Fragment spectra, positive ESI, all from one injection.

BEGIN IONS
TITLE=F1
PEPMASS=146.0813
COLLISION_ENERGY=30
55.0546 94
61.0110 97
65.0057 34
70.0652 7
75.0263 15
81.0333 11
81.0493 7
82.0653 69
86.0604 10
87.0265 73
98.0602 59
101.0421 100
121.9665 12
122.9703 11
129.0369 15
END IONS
Ion formula C6H12NO3+; adduct and structure open. The spectrum may be mixed. Elutes at 0.6 min.

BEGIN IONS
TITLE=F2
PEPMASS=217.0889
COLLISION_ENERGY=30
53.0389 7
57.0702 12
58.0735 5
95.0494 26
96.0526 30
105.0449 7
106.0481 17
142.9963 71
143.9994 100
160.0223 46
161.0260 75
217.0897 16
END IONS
Likely magnesium adduct ion: MgC4H16N3O4Na+. Estimated probability 0.55. Elutes at 0.6 min.

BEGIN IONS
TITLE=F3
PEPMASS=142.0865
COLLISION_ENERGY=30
70.0653 83 C4H8N+ (loss of C3H4O2)
76.0569 16
96.0809 21 C6H10N+ (loss of CH2O2)
99.8723 17
142.0863 100 precursor
END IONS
Likely formula C7H11NO2 ([M+H]+, ion C7H12NO2+). Estimated probability 0.71. The spectrum may be mixed. Elutes at 0.6 min.
Candidates for C7H11NO2 [M+H]+, with the chance of each: ethenyl (2S)-pyrrolidine-2-carboxylate, C=COC(=O)C1CCCN1, p=0.05; CC1OC(=O)C2CCCN12, p=0.05; 1-ethenylpyrrolidine-2-carboxylic acid, C=CN1CCCC1C(=O)O, p=0.03; not listed, p=0.87

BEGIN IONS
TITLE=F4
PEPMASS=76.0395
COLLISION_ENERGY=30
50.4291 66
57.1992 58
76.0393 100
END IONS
Tentative composition C2H6NO2+. This scan alone may not settle the call. Some main peaks are unassigned, so the spectrum may be mixed. Elutes at 0.6 min.

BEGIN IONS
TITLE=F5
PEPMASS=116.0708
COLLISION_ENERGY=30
70.0653 100 C4H8N+ (loss of CH2O2)
116.0704 15 precursor
END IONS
Likely formula C5H9NO2 ([M+H]+, ion C5H10NO2+). Class: Carboxylic acids and derivatives. Estimated probability 0.84. Elutes at 0.7 min.
Candidates for C5H9NO2 [M+H]+, with the chance of each: Proline, O=C(O)C1CCCN1, p=0.37; not listed, p=0.63

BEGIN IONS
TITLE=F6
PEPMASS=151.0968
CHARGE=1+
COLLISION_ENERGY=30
89.0599 100 C4H9O2+ (loss of C2H6O2)
105.0696 7
123.0810 37
123.0900 5
END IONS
Tentatively Triethylene glycol, OCCOCCOCCO (C6H14O4, [M+H]+). Class: Organooxygen compounds. Estimated probability 0.67. Elutes at 0.7 min.
Candidates for C6H14O4 [M+H]+, with the chance of each: Triethylene glycol, OCCOCCOCCO, p=0.67; not listed, p=0.33

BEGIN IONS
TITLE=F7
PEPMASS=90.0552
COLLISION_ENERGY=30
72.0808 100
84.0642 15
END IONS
Ion formula C3H8NO2+; adduct and structure open. This scan alone may not settle the call. Some main peaks are unassigned, so the spectrum may be mixed. Elutes at 0.7 min.

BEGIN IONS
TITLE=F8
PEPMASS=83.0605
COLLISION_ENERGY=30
55.0547 3
56.0498 6 C3H6N+ (loss of HCN)
59.5801 1
63.4521 1
83.0605 100 precursor
END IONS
Likely formula C4H6N2 ([M+H]+, ion C4H7N2+). Estimated probability 0.93. Elutes at 0.7 min.
Candidates for C4H6N2 [M+H]+, with the chance of each: Fomepizole, Cc1cn[nH]c1, p=0.19; 4-methylimidazole, Cc1cnc[nH]1, p=0.05; N-methylpyrazole, Cn1cccn1, p=0.04; 5-methyl-1H-pyrazole, Cc1ccn[nH]1, p=0.03; 1-Methylimidazole, Cn1ccnc1, p=0.03; not listed, p=0.66

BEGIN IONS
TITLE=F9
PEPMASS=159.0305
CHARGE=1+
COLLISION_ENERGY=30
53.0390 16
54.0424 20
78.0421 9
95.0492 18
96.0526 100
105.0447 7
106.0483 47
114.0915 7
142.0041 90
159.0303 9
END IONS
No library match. No confident formula. Neutral losses: NH3 to 142.0041. Fragments with one fitting formula: 95.0492 C6H7O+, 53.0390 C4H5+. Elutes at 0.7 min.

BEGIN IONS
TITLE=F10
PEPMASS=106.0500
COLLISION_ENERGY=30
60.0448 100 C2H6NO+ (loss of CH2O2)
64.9275 75
88.0392 16 C3H6NO2+ (loss of H2O)
END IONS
Likely formula C3H7NO3 ([M+H]+, ion C3H8NO3+). Class: Carboxylic acids and derivatives. Estimated probability 0.97. Elutes at 0.7 min.
Candidates for C3H7NO3 [M+H]+, with the chance of each: SERINE, NC(CO)C(=O)O, p=0.41; not listed, p=0.59

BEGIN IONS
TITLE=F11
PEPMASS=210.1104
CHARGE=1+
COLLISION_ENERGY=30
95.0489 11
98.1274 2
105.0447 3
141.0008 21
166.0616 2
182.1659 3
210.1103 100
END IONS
Ion formula C9H17NNaO3+; adduct and structure open. Another ion of the same compound would help confirm this. Elutes at 0.7 min.

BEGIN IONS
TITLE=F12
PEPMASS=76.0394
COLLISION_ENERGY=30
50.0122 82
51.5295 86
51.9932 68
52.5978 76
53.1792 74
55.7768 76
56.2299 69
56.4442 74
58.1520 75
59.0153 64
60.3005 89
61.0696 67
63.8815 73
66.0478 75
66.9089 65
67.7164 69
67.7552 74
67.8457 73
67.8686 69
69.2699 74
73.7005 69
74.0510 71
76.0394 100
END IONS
Tentative composition C2H6NO2+. Some main peaks are unassigned, so the spectrum may be mixed. Elutes at 0.7 min.

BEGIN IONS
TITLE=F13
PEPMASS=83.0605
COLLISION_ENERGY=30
55.0546 2
56.0498 6 C3H6N+ (loss of HCN)
76.1366 1
83.0605 100 precursor
END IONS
Likely formula C4H6N2 ([M+H]+, ion C4H7N2+). Estimated probability 0.93. Elutes at 0.7 min.
Candidates for C4H6N2 [M+H]+, with the chance of each: Fomepizole, Cc1cn[nH]c1, p=0.19; 4-methylimidazole, Cc1cnc[nH]1, p=0.05; N-methylpyrazole, Cn1cccn1, p=0.04; 5-methyl-1H-pyrazole, Cc1ccn[nH]1, p=0.03; 1-Methylimidazole, Cn1ccnc1, p=0.03; not listed, p=0.66

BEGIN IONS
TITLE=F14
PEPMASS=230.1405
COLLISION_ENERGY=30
51.0512 1
58.0657 1 C3H8N+
68.9872 1
72.9623 1
124.0874 2 C6H10N3+
148.0874 1 C8H10N3+ (loss of C4H6N2)
189.1141 1 C10H13N4+ (loss of C2H3N)
189.9717 1
230.1404 100 precursor
END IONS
Ion formula C12H16N5+; adduct and structure open. Class: Diazines. This scan alone may not settle the call. Estimated probability 0.92. Elutes at 0.7 min.

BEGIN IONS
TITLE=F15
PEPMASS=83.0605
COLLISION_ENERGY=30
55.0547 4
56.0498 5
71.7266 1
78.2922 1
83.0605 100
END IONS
Likely formula C4H6N2 ([M+H]+, ion C4H7N2+). Elutes at 0.8 min.

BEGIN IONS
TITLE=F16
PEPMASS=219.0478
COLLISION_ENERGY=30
53.0390 10 C4H5+
77.0389 4 C6H5+ phenyl
95.0493 48 C6H7O+
105.0450 20
141.0006 84 C6H5O2S+ (loss of C6H6)
219.0477 100 precursor
END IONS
[M+H]+ of C12H10O2S, probably Diphenylsulfone, O=S(=O)(c1ccccc1)c1ccccc1. Class: Benzene and substituted derivatives. Estimated probability 0.90. Elutes at 0.8 min.
Candidates for C12H10O2S [M+H]+, with the chance of each: Diphenylsulfone, O=S(=O)(c1ccccc1)c1ccccc1, p=0.90; not listed, p=0.10

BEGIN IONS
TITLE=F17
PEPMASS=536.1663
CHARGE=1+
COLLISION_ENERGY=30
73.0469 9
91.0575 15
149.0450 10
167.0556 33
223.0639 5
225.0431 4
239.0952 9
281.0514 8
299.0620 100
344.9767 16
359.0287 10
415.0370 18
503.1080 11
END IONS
Likely siloxane background ion. Estimated probability 0.95. Elutes at 0.9 min.

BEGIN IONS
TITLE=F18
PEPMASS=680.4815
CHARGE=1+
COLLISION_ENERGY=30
57.0703 8 C4H9+
327.0787 5 C18H16O4P+
383.1410 23 C22H24O4P+
439.2037 60 C26H32O4P+
495.2664 100 C30H40O4P+
551.3292 45 C34H48O4P+
607.3915 54 C38H56O4P+ (loss of C4H11N)
663.4546 56 C42H64O4P+ (loss of NH3)
END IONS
[M+NH4]+ of C42H63O4P, probably Tris(2,4-di-tert-butylphenyl)phosphate, CC(C)(C)c1ccc(OP(=O)(Oc2ccc(C(C)(C)C)cc2C(C)(C)C)Oc2ccc(C(C)(C)C)cc2C(C)(C)C)c(C(C)(C)C)c1. Class: Organic phosphoric acids and derivatives. Estimated probability 0.84. Elutes at 0.9 min.
Candidates for C42H63O4P [M+NH4]+, with the chance of each: Tris(2,4-di-tert-butylphenyl)phosphate, CC(C)(C)c1ccc(OP(=O)(Oc2ccc(C(C)(C)C)cc2C(C)(C)C)Oc2ccc(C(C)(C)C)cc2C(C)(C)C)c(C(C)(C)C)c1, p=0.84; not listed, p=0.16

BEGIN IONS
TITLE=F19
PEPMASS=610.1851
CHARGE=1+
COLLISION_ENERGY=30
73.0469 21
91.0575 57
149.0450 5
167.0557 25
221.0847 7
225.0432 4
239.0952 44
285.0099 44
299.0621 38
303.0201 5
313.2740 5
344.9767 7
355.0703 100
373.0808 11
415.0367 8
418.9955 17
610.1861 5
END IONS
Likely siloxane background ion. Estimated probability 0.95. Elutes at 0.9 min.

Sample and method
Sample origin: Arabidopsis thaliana
Acquired on: Thermo Q Exactive HF hybrid Orbitrap
Method: HILIC amide, positive mode
Material: plant tissue
Dataset: Arabidopsis Nit1 knockout metabolomics
